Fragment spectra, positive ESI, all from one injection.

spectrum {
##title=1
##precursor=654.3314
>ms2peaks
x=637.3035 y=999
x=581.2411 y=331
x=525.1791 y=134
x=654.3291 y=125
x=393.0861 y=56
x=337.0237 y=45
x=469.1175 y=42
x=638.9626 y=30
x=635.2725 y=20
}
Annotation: Tentatively CC(C)(C)c1ccc(OP2(=O)OCC3(CO2)COP(=O)(Oc2ccc(C(C)(C)C)cc2C(C)(C)C)OC3)c(C(C)(C)C)c1 (C33H50O8P2, [M+NH4]+). Estimated probability 0.63. It comes off at 151 s.
Candidates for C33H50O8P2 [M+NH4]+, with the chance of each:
  CC(C)(C)c1ccc(OP2(=O)OCC3(CO2)COP(=O)(Oc2ccc(C(C)(C)C)cc2C(C)(C)C)OC3)c(C(C)(C)C)c1: 63%
  something else: 37%
Peak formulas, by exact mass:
  393.0861 C15H23O8P2+
  469.1175 C21H27O8P2+
  525.1791 C25H35O8P2+
  581.2411 C29H43O8P2+ (C4H11N lost)
  637.3035 C33H51O8P2+ (NH3 lost)
  654.3291 C33H54NO8P2+ precursor

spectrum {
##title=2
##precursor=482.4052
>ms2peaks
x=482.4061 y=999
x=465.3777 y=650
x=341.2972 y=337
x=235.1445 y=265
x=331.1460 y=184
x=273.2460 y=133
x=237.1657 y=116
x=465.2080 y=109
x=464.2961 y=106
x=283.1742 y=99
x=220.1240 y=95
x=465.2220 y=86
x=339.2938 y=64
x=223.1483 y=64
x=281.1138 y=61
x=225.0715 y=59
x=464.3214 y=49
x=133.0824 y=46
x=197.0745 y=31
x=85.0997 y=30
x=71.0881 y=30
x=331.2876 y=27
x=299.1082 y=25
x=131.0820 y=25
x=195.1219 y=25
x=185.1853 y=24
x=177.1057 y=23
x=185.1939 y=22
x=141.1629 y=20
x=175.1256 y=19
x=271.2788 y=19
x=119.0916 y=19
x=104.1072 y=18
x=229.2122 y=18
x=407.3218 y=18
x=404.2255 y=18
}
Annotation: Best ion formula, uncertain: C25H56NO7+. This scan alone may not settle the call. It comes off at 111 s.

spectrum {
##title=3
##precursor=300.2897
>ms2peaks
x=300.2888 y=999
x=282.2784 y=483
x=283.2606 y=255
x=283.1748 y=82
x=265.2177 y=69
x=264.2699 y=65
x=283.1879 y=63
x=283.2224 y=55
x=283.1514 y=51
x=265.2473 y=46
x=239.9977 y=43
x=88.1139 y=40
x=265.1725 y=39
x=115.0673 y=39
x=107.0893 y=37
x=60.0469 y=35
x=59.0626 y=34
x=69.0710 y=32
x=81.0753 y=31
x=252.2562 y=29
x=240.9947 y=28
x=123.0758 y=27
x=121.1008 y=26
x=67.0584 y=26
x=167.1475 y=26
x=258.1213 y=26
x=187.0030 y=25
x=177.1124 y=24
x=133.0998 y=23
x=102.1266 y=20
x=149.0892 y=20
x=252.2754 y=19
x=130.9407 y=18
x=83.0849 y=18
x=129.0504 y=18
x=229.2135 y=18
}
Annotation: Composition C18H38NO2+; not identified further. It comes off at 91 s.

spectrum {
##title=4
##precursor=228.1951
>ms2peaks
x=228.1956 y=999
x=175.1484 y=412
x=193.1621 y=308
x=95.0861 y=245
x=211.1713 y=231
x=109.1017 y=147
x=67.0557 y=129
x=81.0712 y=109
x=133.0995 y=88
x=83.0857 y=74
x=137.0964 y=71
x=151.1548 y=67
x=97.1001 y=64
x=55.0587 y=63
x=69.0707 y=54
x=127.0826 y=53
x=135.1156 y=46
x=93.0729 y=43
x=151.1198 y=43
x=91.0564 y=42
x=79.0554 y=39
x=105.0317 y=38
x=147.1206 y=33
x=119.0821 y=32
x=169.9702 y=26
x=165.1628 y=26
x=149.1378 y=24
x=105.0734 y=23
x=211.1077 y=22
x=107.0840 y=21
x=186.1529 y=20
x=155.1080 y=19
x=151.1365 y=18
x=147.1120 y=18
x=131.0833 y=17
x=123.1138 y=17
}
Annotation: Composition C13H26NO2+; not identified further. It comes off at 178 s.

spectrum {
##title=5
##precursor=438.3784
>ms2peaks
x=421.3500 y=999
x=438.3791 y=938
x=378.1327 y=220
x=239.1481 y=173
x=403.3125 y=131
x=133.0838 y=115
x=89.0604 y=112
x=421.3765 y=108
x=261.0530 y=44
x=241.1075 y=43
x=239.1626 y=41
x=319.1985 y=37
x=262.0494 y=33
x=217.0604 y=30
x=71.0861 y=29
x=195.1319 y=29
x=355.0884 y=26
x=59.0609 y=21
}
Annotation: Likely formula C23H48O6 ([M+NH4]+, ion C23H52NO6+). Class: Organooxygen compounds. This scan alone may not settle the call. Estimated probability 0.82. It comes off at 110 s.
Candidates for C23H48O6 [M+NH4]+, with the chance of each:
  2-[2-[2-[2-(2-tridecoxyethoxy)ethoxy]ethoxy]ethoxy]ethanol, CCCCCCCCCCCCCOCCOCCOCCOCCOCCO: 16%
  CCCCCCCCCCCC(C)OCCOCCOCCOCCOCCO (in silico): 7%
  CC(C)CC(C)CCCC(C)CCOCCOCCOCCOCCOCCO: 3%
  something else: 74%
Peak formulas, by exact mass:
  239.1481 C10H23O6+
  239.1626 C14H23O3+
  421.3500 C23H49O6+ (NH3 lost)
  438.3791 C23H52NO6+ precursor

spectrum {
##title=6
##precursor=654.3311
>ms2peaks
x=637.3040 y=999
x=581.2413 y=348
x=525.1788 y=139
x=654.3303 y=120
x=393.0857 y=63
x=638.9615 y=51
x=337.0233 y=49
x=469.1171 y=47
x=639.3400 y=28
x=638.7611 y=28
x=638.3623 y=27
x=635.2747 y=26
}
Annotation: Tentatively CC(C)(C)c1ccc(OP2(=O)OCC3(CO2)COP(=O)(Oc2ccc(C(C)(C)C)cc2C(C)(C)C)OC3)c(C(C)(C)C)c1 (C33H50O8P2, [M+NH4]+). Estimated probability 0.63. It comes off at 161 s.
Candidates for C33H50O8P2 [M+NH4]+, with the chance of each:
  CC(C)(C)c1ccc(OP2(=O)OCC3(CO2)COP(=O)(Oc2ccc(C(C)(C)C)cc2C(C)(C)C)OC3)c(C(C)(C)C)c1: 63%
  something else: 37%
Peak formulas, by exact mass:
  337.0233 C11H15O8P2+
  393.0857 C15H23O8P2+
  469.1171 C21H27O8P2+
  525.1788 C25H35O8P2+
  581.2413 C29H43O8P2+ (C4H11N lost)
  637.3040 C33H51O8P2+ (NH3 lost)
  654.3303 C33H54NO8P2+ precursor

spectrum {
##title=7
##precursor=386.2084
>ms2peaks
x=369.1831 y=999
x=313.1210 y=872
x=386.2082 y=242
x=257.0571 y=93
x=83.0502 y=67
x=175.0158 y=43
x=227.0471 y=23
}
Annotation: Best ion formula, uncertain: C19H33NO5P+. Estimated probability 0.57. It comes off at 48 s.
Peak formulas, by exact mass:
  175.0158 C6H8O4P+
  257.0571 C11H14O5P+
  313.1210 C15H22O5P+ (C4H11N lost)
  369.1831 C19H30O5P+ (NH3 lost)
  386.2082 C19H33NO5P+ precursor

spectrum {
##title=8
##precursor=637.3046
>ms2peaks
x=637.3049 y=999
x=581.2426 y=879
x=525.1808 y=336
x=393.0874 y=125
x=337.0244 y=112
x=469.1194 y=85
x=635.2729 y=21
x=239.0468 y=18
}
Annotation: Best ion formula, uncertain: C33H51O8P2+. This ion alone may not settle the call. Estimated probability 0.76. It comes off at 160 s.
Peak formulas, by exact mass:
  393.0874 C15H23O8P2+
  469.1194 C21H27O8P2+
  525.1808 C25H35O8P2+
  581.2426 C29H43O8P2+ (C4H8 lost)
  637.3049 C33H51O8P2+ precursor

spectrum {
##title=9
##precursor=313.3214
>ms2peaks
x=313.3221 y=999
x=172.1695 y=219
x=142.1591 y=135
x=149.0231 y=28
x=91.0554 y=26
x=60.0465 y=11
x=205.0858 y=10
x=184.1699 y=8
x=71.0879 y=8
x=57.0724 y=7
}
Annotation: Likely formula C19H40N2O ([M+H]+, ion C19H41N2O+). Class: Carboxylic acids and derivatives. Estimated probability 0.88. It comes off at 74 s.
Peak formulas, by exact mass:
  142.1591 C9H20N+
  172.1695 C10H22NO+
  313.3221 C19H41N2O+ precursor

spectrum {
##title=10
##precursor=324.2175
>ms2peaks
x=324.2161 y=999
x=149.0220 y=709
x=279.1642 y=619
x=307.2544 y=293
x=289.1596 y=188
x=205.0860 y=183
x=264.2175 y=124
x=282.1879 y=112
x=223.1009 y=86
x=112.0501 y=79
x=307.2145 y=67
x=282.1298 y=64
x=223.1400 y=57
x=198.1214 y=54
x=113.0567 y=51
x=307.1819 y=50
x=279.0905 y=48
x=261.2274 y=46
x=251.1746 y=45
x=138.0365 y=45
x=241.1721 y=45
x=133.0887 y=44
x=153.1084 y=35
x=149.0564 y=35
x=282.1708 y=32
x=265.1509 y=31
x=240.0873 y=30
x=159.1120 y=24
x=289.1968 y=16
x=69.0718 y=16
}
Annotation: Best ion formula, uncertain: C18H30NO4+. This scan alone may not settle the call. It comes off at 94 s.

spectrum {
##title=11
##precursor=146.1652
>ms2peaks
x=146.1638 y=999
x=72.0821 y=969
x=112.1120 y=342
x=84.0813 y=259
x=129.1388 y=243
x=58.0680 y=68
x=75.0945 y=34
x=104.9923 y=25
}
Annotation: Best ion formula, uncertain: C7H20N3+. The call may need more than this one scan. It comes off at 65 s.

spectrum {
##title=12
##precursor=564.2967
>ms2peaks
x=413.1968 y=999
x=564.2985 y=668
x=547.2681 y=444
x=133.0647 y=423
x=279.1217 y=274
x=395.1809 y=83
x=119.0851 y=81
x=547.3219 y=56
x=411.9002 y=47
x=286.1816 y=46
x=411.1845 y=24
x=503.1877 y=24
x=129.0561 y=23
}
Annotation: Likely formula C33H38O7 ([M+NH4]+, ion C33H42NO7+). Estimated probability 0.77. It comes off at 77 s.
Peak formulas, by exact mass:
  119.0851 C9H11+
  133.0647 C9H9O+
  279.1217 C15H19O5+
  286.1816 C18H24NO2+
  413.1968 C24H29O6+
  547.2681 C33H39O7+ (NH3 lost)
  564.2985 C33H42NO7+ precursor

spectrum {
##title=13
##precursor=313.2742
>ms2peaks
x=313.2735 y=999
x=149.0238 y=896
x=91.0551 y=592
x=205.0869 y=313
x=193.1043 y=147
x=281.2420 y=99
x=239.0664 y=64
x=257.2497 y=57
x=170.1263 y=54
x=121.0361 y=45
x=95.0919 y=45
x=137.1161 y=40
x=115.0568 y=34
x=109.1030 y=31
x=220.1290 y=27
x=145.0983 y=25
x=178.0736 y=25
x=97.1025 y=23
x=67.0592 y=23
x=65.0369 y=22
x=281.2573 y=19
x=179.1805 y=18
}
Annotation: Best ion formula, uncertain: C19H37O3+. This ion alone may not settle the call. It comes off at 152 s.

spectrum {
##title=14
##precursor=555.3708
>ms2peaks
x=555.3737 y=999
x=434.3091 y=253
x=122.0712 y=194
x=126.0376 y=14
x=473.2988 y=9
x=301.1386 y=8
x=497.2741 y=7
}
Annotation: Best ion formula, uncertain: C32H51N4O2S+. Class: Diazines. Estimated probability 0.68. It comes off at 146 s.
Candidates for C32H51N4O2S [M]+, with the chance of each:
  CCCCCC=CCC=CCCCCCCCCCC(=O)OCCc1sc[n+](Cc2cnc(C)nc2N)c1C (in silico): 11%
  CCCCCC=CCC=CCCCCCCCCCC(=O)Nc1nc(C)ncc1C[n+]1csc(CCO)c1C (in silico): 4%
  something else: 85%
Peak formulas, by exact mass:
  122.0712 C6H8N3+
  126.0376 C6H8NS+
  434.3091 C26H44NO2S+
  555.3737 C32H51N4O2S+ precursor

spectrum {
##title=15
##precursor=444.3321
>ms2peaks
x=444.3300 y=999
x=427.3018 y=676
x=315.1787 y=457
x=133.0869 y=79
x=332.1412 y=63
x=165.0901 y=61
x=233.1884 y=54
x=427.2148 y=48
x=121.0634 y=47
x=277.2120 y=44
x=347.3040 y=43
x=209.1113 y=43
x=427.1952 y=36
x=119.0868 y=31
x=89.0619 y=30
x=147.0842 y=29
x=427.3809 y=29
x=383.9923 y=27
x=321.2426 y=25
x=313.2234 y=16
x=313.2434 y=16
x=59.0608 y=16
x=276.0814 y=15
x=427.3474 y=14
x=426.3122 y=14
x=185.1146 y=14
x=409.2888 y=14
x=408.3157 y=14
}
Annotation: Composition C24H46NO6+; not identified further. This scan alone may not settle the call. It comes off at 79 s.

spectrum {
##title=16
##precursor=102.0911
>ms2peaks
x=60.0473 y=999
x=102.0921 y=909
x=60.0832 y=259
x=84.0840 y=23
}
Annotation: Best ion formula, uncertain: C5H12NO+. It comes off at 73 s.

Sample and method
Species: Homo sapiens
Material: cells
Genotype: TM6SF2 E167K overexpression
Treatment: BSA-oleic acid
Medium: delipidated serum DMEM
Dose: 200 uM
Method: positive mode QTOF
Strain: HuH-7_Lok
Time: 24 hours
Project: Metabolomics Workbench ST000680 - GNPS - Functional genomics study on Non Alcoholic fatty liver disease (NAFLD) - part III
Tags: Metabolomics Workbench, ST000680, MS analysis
